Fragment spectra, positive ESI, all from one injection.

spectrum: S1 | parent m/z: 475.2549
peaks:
175.147[999] (C13H19+) / 119.086[165] (C9H11+) / 176.152[128] / 133.100[99] / 81.070[64] (C6H9+)
105.070[61] (C8H9+) / 147.118[59] (C11H15+) / 193.161[51] / 95.087[46] / 415.229[45]
91.055[42] (C7H7+) / 233.188[34] / 235.164[31] / 135.118[29] / 295.188[29]
121.103[28] / 405.169[21]
ID: Best ion formula, uncertain: C23H39O10+. This scan alone may not settle the call. Retention time: 241 s.

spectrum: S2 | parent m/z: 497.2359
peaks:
497.236[999] (C23H38NaO10+ precursor) / 495.257[387] / 437.213[229] (C21H34NaO8+) / 175.148[176] (C13H19+) / 435.236[93] (C22H36NaO7+)
119.086[93] (C9H11+) / 377.197[69] (C21H29O6+) / 133.102[54] (C10H13+) / 438.219[38] / 147.119[30]
107.085[29] / 105.070[27] (C8H9+) / 259.206[22] (C18H27O+) / 81.070[22] (C6H9+) / 145.102[21] (C11H13+)
201.169[20] / 375.214[19] (C20H32NaO5+) / 436.240[19]
ID: Best ion formula, uncertain: C23H38NaO10+. Retention time: 242 s.

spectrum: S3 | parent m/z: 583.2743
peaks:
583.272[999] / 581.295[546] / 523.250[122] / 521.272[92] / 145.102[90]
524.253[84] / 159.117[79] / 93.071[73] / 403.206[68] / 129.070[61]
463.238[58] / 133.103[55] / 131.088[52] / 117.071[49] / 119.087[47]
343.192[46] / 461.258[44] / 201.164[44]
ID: Small ions: 159.117 C12H15+, 129.070 C10H9+. No formula scored well. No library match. Retention time: 242 s.

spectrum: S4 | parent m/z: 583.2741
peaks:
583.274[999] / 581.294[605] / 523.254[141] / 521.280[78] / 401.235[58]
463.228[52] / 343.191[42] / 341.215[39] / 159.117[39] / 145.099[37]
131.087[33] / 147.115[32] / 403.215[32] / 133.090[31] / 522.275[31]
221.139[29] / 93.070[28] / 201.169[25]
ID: Precursor loses C2H4O2 to 523.254. Small ions: 159.117 C12H15+. No formula scored well. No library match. Retention time: 243 s.

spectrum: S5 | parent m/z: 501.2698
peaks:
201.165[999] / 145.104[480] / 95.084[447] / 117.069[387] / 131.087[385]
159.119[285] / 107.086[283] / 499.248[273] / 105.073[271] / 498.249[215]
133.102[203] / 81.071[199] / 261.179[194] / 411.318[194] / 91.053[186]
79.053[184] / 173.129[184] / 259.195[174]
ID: Best ion formula, uncertain: C25H41O10+. Retention time: 244 s.

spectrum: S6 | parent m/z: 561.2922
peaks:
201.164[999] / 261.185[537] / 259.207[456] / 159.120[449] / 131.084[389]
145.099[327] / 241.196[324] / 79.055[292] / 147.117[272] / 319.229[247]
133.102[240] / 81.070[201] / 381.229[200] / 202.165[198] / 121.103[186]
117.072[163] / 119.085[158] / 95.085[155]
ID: Precursor loses C6H12O6 to 381.229. Small ions: 147.117 C11H15+, 133.102 C10H13+, 119.085 C9H11+, 95.085 C7H11+, 81.070 C6H9+, 79.055 C6H7+. No formula scored well. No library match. Retention time: 244 s.

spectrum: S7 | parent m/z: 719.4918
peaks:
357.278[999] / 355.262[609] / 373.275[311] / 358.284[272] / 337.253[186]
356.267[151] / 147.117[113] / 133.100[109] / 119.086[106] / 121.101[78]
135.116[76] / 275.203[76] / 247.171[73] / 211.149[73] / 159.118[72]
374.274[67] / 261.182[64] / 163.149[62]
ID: Small ions: 163.149 C12H19+, 147.117 C11H15+, 121.101 C9H13+, 119.086 C9H11+. No formula scored well. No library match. Retention time: 246 s.

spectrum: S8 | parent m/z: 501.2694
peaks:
201.164[999] (C15H21+) / 145.101[363] (C11H13+) / 202.169[285] / 91.055[256] (C7H7+) / 159.114[224]
119.085[174] (C9H11+) / 95.086[149] (C7H11+) / 261.184[148] (C17H25O2+) / 131.085[140] (C10H11+) / 172.124[139] (C13H16+•)
117.068[137] / 79.056[136] / 498.237[118] / 105.071[108] / 175.146[105]
109.100[95] / 177.123[90] / 93.071[78]
ID: Likely formula C25H40O10 ([M+H]+, ion C25H41O10+). Retention time: 247 s.

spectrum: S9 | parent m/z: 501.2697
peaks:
201.164[999] (C15H21+) / 159.117[213] (C12H15+) / 131.085[200] (C10H11+) / 145.102[193] (C11H13+) / 202.167[173]
119.085[144] (C9H11+) / 95.086[138] (C7H11+) / 133.101[113] (C10H13+) / 117.070[98] (C9H9+) / 105.070[92] (C8H9+)
91.055[89] (C7H7+) / 143.086[80] (C11H11+) / 79.054[79] (C6H7+) / 107.085[75] (C8H11+) / 81.071[65] (C6H9+)
93.071[65] / 118.073[64] / 129.070[53] (C10H9+)
ID: Likely formula C25H40O10 ([M+H]+, ion C25H41O10+). Retention time: 248 s.

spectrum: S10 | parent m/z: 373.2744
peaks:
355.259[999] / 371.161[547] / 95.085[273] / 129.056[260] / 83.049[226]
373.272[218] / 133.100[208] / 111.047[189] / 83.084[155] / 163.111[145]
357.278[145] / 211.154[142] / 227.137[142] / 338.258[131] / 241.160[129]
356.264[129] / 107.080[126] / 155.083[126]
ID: Best ion formula, uncertain: C24H37O3+. Possibly formed in the source. Retention time: 248 s.

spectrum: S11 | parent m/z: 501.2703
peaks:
201.164[999] (C15H21+) / 95.086[282] (C7H11+) / 145.100[235] (C11H13+) / 117.070[208] (C9H9+) / 202.168[169]
159.115[121] / 131.085[109] (C10H11+) / 81.070[90] (C6H9+) / 133.101[85] (C10H13+) / 129.070[84] (C10H9+)
79.054[82] (C6H7+) / 119.086[79] (C9H11+) / 130.076[73] / 147.118[71] / 107.085[71] (C8H11+)
173.132[67] (C13H17+) / 143.088[59] / 93.071[58] (C7H9+)
ID: Likely formula C25H40O10 ([M+H]+, ion C25H41O10+). Retention time: 249 s.

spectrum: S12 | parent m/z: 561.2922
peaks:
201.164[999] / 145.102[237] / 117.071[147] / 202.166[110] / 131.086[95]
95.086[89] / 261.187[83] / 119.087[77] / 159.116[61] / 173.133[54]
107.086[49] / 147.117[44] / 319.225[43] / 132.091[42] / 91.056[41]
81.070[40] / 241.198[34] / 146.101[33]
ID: Small ions: 173.133 C13H17+, 95.086 C7H11+. No formula scored well. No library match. Retention time: 249 s.

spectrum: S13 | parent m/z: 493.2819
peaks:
120.080[999] (C8H10N+) / 247.143[443] (C14H19N2O2+) / 295.148[292] / 375.211[186] / 394.211[170] (C23H28N3O3+)
121.085[161] / 435.232[154] / 346.208[143] / 219.151[134] / 233.190[131] (C16H25O+)
419.186[113] (C24H25N3O4+•) / 301.195[105] (C23H25+) / 199.141[89] / 92.058[86] / 81.071[74]
277.004[70] / 176.149[67] / 83.050[66] (C5H7O+)
ID: Best ion formula, uncertain: C28H37N4O4+. Retention time: 249 s.

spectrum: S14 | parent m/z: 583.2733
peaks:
583.273[999] (C27H44NaO12+ precursor) / 201.164[158] (C15H21+) / 581.292[149] / 523.249[103] / 145.101[63] (C11H13+)
159.117[49] (C12H15+) / 117.069[43] (C9H9+) / 119.086[38] (C9H11+) / 463.232[36] / 343.188[36] (C19H28NaO4+)
524.254[31] / 107.086[31] (C8H11+) / 131.085[30] (C10H11+) / 149.062[24] / 403.210[24] (C21H32NaO6+)
91.054[22] (C7H7+) / 95.087[22] (C7H11+) / 105.070[22] (C8H9+)
ID: Best ion formula, uncertain: C27H44NaO12+. This scan alone may not settle the call. Retention time: 250 s.

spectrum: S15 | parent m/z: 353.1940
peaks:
353.194[999] (C17H30NaO6+ precursor) / 293.173[318] (C15H26NaO4+) / 351.216[120] / 151.147[112] (C11H19+) / 95.087[99]
294.175[73] / 81.070[49] (C6H9+) / 292.198[46] / 109.100[41] / 175.148[39] (C13H19+)
271.192[31] / 233.149[31] / 121.101[29] (C9H13+) / 249.148[27] / 231.138[22] (C15H19O2+)
147.117[20] (C11H15+) / 135.118[19] / 123.118[17]
ID: Best ion formula, uncertain: C17H30NaO6+. This scan alone may not settle the call. Retention time: 250 s.

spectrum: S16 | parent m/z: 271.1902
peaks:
95.086[999] (C7H11+) / 81.070[331] (C6H9+) / 151.148[303] (C11H19+) / 109.101[226] (C8H13+) / 96.088[119]
152.149[68] / 93.071[52] (C7H9+) / 82.074[45] / 159.093[36] / 133.106[34]
207.207[34] / 169.156[30] / 151.109[23] / 211.163[22] / 83.087[22]
ID: Likely formula C15H26O4 ([M+H]+, ion C15H27O4+). This scan alone may not settle the call. Retention time: 250 s.

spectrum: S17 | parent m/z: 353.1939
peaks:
353.194[999] (C17H30NaO6+ precursor) / 293.172[221] (C15H26NaO4+) / 351.215[112] / 151.147[67] (C11H19+) / 95.086[57] (C7H11+)
294.176[51] / 233.149[34] / 291.193[27] (C16H28NaO3+) / 295.180[15] / 109.102[14] (C8H13+)
81.071[8] / 175.150[7] / 272.196[7] / 147.119[5] / 292.196[5]
294.217[5] / 233.202[5] / 235.105[5]
ID: Best ion formula, uncertain: C17H30NaO6+. This scan alone may not settle the call. Retention time: 250 s.

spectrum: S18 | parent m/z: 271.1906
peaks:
95.086[999] (C7H11+) / 151.147[565] / 81.070[363] (C6H9+) / 109.103[338] / 96.088[110]
135.115[60] / 99.082[59] / 152.150[50] / 83.088[46] / 157.100[41]
169.158[38] / 168.876[36] / 86.097[35] / 106.085[30] / 110.106[28]
129.056[28] / 256.267[28] / 254.241[27]
ID: Likely formula C15H26O4 ([M+H]+, ion C15H27O4+). This scan alone may not settle the call. Retention time: 250 s.

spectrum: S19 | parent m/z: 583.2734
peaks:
583.272[999] (C27H44NaO12+ precursor) / 581.290[186] / 201.164[168] (C15H21+) / 523.252[149] (C25H40NaO10+) / 145.102[114]
117.070[61] (C9H9+) / 159.117[59] (C12H15+) / 119.086[56] (C9H11+) / 131.087[53] / 343.186[39]
403.205[39] / 463.231[37] (C23H36NaO8+) / 202.168[32] / 93.070[29] (C7H9+) / 89.060[29] (C4H9O2+)
401.232[28] / 524.248[28] / 149.059[27] (C9H9O2+)
ID: Best ion formula, uncertain: C27H44NaO12+. This scan alone may not settle the call. Retention time: 251 s.

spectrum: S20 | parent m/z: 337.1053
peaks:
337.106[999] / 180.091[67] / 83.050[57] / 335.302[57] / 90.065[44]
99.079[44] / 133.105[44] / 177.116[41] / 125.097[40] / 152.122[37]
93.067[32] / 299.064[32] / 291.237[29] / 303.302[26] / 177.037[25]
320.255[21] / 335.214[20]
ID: Composition C18H18NaO5+; not identified further. Another ion of the same compound would help confirm this. Retention time: 251 s.

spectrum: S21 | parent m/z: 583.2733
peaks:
583.273[999] (C27H44NaO12+ precursor) / 581.294[407] / 523.252[135] (C25H40NaO10+) / 145.101[100] (C11H13+) / 403.211[77] (C21H32NaO6+)
131.086[67] (C10H11+) / 201.162[66] / 95.086[61] (C7H11+) / 133.102[61] (C10H13+) / 159.119[58]
91.054[58] (C7H7+) / 119.085[55] (C9H11+) / 107.086[53] (C8H11+) / 117.071[51] (C9H9+) / 341.204[51]
461.257[50] / 463.229[46] (C23H36NaO8+) / 267.208[44]
ID: Best ion formula, uncertain: C27H44NaO12+. This scan alone may not settle the call. Retention time: 251 s.

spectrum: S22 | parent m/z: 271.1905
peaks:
95.086[999] (C7H11+) / 151.148[629] (C11H19+) / 109.101[458] (C8H13+) / 81.071[204] (C6H9+) / 96.089[136]
148.075[113] / 88.079[79] / 211.165[72] / 230.250[57] / 83.083[51]
93.068[42] / 80.062[41] / 210.198[36] / 121.104[32] / 227.116[32]
183.068[31] / 213.120[30] / 107.087[27]
ID: Likely formula C15H26O4 ([M+H]+, ion C15H27O4+). Retention time: 252 s.

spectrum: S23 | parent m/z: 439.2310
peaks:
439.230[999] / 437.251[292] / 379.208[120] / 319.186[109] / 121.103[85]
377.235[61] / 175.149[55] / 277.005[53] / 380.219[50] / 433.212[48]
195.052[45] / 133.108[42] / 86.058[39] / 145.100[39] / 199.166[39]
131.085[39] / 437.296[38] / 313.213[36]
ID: Best ion formula, uncertain: C21H36NaO8+. This scan alone may not settle the call. Retention time: 253 s.

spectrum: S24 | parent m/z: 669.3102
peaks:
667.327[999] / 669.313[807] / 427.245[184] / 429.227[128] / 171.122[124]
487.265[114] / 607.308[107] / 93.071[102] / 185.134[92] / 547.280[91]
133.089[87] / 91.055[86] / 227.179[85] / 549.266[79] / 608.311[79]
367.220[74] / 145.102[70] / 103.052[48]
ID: Best ion formula, uncertain: C31H50NaO14+. This scan alone may not settle the call. Retention time: 253 s.

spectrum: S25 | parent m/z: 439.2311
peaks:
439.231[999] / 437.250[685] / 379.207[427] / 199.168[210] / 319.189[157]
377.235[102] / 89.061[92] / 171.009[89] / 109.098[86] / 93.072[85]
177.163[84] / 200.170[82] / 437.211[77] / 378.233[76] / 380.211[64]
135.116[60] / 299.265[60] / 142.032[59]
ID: Best ion formula, uncertain: C21H36NaO8+. This scan alone may not settle the call. Retention time: 254 s.

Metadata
Organism: Homo sapiens
Instrument: maXis
Preparation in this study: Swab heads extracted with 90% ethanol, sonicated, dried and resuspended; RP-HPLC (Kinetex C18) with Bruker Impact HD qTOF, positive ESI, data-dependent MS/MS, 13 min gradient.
Material: feces (swab extract)
Method: RP C18 LC-MS/MS positive, maXis qTOF
Extract: 90% ethanol
Title: AMG 500 antibiotics 09222016
Keywords: Fecal, American Gut, antibiotic
Repository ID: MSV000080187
